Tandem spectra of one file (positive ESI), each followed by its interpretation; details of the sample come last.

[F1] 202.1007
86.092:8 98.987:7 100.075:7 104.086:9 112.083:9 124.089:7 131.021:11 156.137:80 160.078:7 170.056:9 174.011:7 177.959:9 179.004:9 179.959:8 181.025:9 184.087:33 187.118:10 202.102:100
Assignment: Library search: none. Formula: undetermined. RT 0.8 min.

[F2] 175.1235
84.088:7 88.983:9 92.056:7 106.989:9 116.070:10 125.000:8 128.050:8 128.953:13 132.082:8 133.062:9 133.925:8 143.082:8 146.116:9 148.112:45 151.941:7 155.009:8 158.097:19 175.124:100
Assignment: Tentative composition C11H15N2+. Possibly formed in the source. RT 0.8 min.

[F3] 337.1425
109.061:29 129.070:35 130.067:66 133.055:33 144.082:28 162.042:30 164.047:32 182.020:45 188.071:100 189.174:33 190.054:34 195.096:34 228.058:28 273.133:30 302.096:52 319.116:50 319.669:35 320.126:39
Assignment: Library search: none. Formula: undetermined. Low-mass fragments fit 144.082 C10H10N+, 129.070 C10H9+. RT 1.1 min.

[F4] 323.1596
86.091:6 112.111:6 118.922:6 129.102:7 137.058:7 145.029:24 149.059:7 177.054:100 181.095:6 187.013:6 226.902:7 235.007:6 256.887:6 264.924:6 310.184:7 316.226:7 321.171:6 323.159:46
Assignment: Ion C16H23N2O5+, likely [M+H]+ of C16H22N2O5; structure open. RT 2.0 min.
Peaks: 129.102 C6H13N2O+; 145.029 C9H5O2+; 177.054 C10H9O3+; 323.159 precursor

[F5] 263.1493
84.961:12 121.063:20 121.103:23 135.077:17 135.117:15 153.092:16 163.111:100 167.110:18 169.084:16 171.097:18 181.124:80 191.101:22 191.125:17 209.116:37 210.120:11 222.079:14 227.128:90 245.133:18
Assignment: Ion C12H23O6+, likely [M+H]+ of C12H22O6; structure open. RT 2.5 min.
Peaks: 135.117 C10H15+; 153.092 C9H13O2+; 163.111 C11H15O+; 181.124 C11H17O2+ (loss of CH6O4); 227.128 C12H19O4+ (loss of 2 H2O)

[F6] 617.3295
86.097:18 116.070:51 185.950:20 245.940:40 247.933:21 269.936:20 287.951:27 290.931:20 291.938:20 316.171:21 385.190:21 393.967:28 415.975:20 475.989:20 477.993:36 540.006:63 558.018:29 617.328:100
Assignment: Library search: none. Formula: undetermined. Low-mass fragments fit 86.097 C5H12N+. Possible markers: 86.097 (leucine or isoleucine immonium). RT 2.7 min.

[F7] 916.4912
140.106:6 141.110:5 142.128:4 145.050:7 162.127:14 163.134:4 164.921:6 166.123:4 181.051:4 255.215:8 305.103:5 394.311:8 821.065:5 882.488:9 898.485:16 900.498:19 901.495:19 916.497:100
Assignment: Tentative composition C45H74NO18+. RT 3.1 min.

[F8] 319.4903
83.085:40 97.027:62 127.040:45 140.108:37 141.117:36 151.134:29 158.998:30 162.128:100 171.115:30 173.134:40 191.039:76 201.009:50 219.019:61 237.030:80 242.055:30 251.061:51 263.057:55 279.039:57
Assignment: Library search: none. Formula: undetermined. Low-mass fragments fit 83.085 C6H11+. RT 3.1 min.

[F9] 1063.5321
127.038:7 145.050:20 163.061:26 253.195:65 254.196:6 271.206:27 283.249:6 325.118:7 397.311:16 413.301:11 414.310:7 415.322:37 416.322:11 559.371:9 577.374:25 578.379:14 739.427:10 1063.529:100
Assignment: Tentatively CC(CCC1(O)OC2CC3C4CC=C5CC(OC6OC(CO)C(OC7OC(CO)C(O)C(O)C7OC7OC(CO)C(O)C(O)C7O)C(O)C6O)CCC5(C)C4CCC3(C)C2C1C)COC1OC(CO)C(O)C(O)C1O or a related isomer (C51H84O24, [M+H-H2O]+). Likely class: Steroids and steroid derivatives. RT 3.4 min.
Peaks: 127.038 C6H7O3+; 145.050 C6H9O4+; 163.061 C6H11O5+; 253.195 C19H25+; 271.206 C19H27O+; 397.311 C27H41O2+; 415.322 C27H43O3+; 739.427 C39H63O13+; 1063.529 precursor

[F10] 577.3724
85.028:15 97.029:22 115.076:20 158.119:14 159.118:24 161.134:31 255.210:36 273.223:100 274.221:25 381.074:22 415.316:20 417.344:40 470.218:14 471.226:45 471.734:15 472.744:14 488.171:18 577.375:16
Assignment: Tentative composition C33H53O8+. RT 3.4 min.

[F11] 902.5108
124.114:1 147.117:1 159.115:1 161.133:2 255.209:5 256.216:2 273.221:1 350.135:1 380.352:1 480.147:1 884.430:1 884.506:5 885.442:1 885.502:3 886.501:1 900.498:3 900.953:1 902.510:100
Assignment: Tentative composition C45H76NO17+. RT 3.5 min.

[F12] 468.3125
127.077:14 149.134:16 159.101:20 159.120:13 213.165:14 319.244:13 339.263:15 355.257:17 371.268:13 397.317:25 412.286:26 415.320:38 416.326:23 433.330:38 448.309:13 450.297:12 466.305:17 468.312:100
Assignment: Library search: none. Formula: undetermined. RT 4.2 min.

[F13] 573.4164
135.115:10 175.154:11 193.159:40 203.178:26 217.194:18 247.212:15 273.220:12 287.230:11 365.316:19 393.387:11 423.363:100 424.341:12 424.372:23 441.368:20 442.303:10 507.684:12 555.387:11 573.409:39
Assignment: Tentative composition C35H57O6+. RT 5.1 min.

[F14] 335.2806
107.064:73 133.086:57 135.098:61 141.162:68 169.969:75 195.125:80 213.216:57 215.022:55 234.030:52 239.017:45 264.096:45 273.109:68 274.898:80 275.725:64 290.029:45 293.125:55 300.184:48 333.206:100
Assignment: Tentative composition C18H39O5+. This spectrum alone may not be enough to confirm it. Some main peaks are unassigned, so the spectrum may be mixed. RT 5.5 min.

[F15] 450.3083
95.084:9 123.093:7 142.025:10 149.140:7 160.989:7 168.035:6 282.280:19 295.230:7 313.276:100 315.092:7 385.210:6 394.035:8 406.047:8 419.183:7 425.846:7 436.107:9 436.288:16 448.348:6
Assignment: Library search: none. Formula: undetermined. Low-mass fragments fit 149.140 C5H17N4O+, 123.093 C7H11N2+. RT 6.0 min.

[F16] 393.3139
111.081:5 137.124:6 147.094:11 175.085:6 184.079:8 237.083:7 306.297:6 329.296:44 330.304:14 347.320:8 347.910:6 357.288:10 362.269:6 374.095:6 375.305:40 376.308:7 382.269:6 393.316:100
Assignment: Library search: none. Ranked ion formulas (unconfirmed): C21H46O4P+ (score 0.45, explains 44%). Losses from the precursor: H2O to 375.305. Low-mass fragments fit 111.081 C7H11O+. RT 6.5 min.

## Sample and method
Source: Homo sapiens
Instrument: impact
Sample metadata: method: C18 reverse phase, ESI positive, Maxis Impact HD; extract: ethanol-water (9:1); time: day 2; material: feces; clinical group: healthy
Title: Malawi Legume Study
